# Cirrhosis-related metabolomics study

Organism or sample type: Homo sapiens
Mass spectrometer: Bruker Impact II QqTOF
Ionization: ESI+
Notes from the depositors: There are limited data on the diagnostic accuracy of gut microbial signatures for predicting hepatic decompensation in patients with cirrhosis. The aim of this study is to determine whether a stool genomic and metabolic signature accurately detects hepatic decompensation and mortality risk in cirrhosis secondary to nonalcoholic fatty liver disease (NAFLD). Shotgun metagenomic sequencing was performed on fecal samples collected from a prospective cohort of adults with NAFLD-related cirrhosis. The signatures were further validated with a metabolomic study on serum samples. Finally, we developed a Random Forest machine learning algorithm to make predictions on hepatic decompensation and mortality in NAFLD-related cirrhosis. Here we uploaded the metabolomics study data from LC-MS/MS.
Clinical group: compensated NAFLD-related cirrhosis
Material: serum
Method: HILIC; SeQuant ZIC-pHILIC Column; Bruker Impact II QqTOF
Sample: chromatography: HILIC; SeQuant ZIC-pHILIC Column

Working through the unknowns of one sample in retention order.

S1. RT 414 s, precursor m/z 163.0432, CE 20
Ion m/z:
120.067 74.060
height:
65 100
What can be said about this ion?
Tentative composition C6H11O3S+. This scan alone may not settle the call. Much of the strong signal is not assigned to this ion.

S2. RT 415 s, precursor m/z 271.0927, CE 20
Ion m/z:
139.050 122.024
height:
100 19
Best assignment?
Ion C11H15N2O6+, likely [M+H]+ of C11H14N2O6; structure open. (p = 0.97).
Fragment ions: 122.024: C6H4NO2+ | 139.050: C6H7N2O2+

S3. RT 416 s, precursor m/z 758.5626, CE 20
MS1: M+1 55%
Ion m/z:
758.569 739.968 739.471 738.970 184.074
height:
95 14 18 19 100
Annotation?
Likely the lipid PC 34:2 (C42H80NO8P, [M+H]+). This scan alone may not settle the call. (p = 0.84).
Fragment ions: 184.074: C5H15NO4P+ | 758.569: precursor

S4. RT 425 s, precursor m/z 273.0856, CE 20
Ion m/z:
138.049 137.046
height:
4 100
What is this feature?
Tentative composition C10H9N8O2+. (p = 0.81).
Fragment ions: 137.046: C5H5N4O+

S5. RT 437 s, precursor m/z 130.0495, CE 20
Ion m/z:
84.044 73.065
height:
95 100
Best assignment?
The ion is C5H8NO3+. Much of the strong signal is not assigned to this ion.

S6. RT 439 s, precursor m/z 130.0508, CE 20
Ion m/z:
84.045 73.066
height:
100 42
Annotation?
The ion is C5H8NO3+. (p = 0.99).
Fragment ions: 84.045: C4H6NO+ (CH2O2 lost)
Chance of each structure for C5H7NO3 [M+H]+: 4-hydroxy-2,3-dihydro-1H-pyrrole-2-carboxylic acid, O=C(O)C1CC(O)=CN1, p=5% | Pyroglutamic acid, O=C1CCC(C(=O)O)N1, p=5% | 1-formylazetidine-2-carboxylic acid, O=CN1CCC1C(=O)O, p=4% | other, p=86%

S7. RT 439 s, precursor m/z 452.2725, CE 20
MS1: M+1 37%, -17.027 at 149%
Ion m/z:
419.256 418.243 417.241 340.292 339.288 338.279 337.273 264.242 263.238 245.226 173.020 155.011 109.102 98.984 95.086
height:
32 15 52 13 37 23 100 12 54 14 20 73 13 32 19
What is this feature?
Tentative composition C21H43NO7P+. This ion alone may not settle the call. (p = 0.82).
Fragment ions: 95.086: C7H11+ | 98.984: H4O4P+ | 109.102: C8H13+ | 173.020: C3H10O6P+ | 245.226: C18H29+ | 263.238: C18H31O+ | 417.241: C21H38O6P+ (H2O + NH3 lost)

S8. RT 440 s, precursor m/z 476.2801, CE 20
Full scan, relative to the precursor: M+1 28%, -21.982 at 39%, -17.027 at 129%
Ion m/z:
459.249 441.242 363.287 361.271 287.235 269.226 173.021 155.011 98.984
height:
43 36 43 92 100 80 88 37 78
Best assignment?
Tentative composition C23H43NO7P+. This scan alone may not settle the call. (p = 0.69).
Fragment ions: 98.984: H4O4P+ | 155.011: C3H8O5P+ | 173.021: C3H10O6P+ | 269.226: C20H29+ | 287.235: C20H31O+ | 441.242: C23H38O6P+ (H2O + NH3 lost) | 459.249: C23H40O7P+ (NH3 lost)

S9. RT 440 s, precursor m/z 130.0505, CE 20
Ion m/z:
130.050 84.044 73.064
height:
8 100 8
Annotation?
The ion is C5H8NO3+. Likely class: Carboxylic acids and derivatives. (p = 0.98).
Fragment ions: 84.044: C4H6NO+ (CH2O2 lost) | 130.050: precursor
Chance of each structure for C5H7NO3 [M+H]+: Pyroglutamic acid, O=C1CCC(C(=O)O)N1, p=26% | 4-Oxoproline, O=C1CNC(C(=O)O)C1, p=7% | 3,4-dihydro-2H-1,4-oxazine-3-carboxylic acid, O=C(O)C1COC=CN1, p=6% | other, p=61%

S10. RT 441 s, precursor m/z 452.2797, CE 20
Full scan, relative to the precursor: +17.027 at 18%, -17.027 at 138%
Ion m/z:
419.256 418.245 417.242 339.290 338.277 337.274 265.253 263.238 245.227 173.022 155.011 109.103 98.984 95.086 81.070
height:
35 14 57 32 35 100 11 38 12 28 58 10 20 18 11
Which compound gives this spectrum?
Tentative composition C21H43NO7P+. Likely class: Glycerophospholipids. (p = 0.73).
Fragment ions: 81.070: C6H9+ | 95.086: C7H11+ | 98.984: H4O4P+ | 109.103: C8H13+ | 155.011: C3H8O5P+ | 245.227: C18H29+ | 263.238: C18H31O+ | 265.253: C18H33O+ | 417.242: C21H38O6P+ (H2O + NH3 lost)

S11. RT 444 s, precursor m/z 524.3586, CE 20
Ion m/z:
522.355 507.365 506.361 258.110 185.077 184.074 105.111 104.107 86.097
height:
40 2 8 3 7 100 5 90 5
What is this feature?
Tentative composition C26H53NO7P+. What was isolated is the M+2 isotope of that ion. (p = 0.54)

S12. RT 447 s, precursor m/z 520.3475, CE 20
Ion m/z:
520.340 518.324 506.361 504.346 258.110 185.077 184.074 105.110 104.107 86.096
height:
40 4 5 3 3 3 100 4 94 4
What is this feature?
Ion C26H51NO7P+, likely [M+H]+ of C26H50NO7P; structure open. (p = 0.95).
Fragment ions: 86.096: C5H12N+ | 104.107: C5H14NO+ | 184.074: C5H15NO4P+ | 520.340: precursor

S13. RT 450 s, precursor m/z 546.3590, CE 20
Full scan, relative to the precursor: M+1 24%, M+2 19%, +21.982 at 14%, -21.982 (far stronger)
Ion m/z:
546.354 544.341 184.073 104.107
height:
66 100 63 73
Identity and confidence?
The ion is C26H54NNaO7P+. This ion alone may not settle the call. (p = 0.91).
Fragment ions: 104.107: C5H14NO+ | 546.354: precursor

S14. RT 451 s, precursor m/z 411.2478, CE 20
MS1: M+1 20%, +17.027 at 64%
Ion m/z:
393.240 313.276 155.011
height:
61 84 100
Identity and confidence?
Likely the lipid LPA 16:0 (C19H39O7P, [M+H]+). (p = 0.73).
Fragment ions: 155.011: C3H8O5P+ | 313.276: C19H37O3+ (H3PO4 lost) | 393.240: C19H38O6P+ (H2O lost)

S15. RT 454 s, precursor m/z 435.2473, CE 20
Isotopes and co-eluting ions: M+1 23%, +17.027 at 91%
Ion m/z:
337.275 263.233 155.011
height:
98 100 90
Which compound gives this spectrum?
Tentative composition C21H40O7P+. (p = 0.82).
Fragment ions: 337.275: C21H37O3+ (H3PO4 lost)

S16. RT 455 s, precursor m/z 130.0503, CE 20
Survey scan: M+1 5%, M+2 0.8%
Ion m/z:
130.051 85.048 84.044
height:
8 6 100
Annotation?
Ion C5H8NO3+, likely [M+H]+ of C5H7NO3; structure open. This scan alone may not settle the call. (p = 0.80).
Fragment ions: 84.044: C4H6NO+ (CH2O2 lost) | 130.051: precursor
Chance of each structure for C5H7NO3 [M+H]+: Pyroglutamic acid, O=C1CCC(C(=O)O)N1, p=20% | 4-hydroxy-2,3-dihydro-1H-pyrrole-2-carboxylic acid, O=C(O)C1CC(O)=CN1, p=6% | 3,4-dihydro-2H-1,4-oxazine-3-carboxylic acid, O=C(O)C1COC=CN1, p=5% | other, p=69%
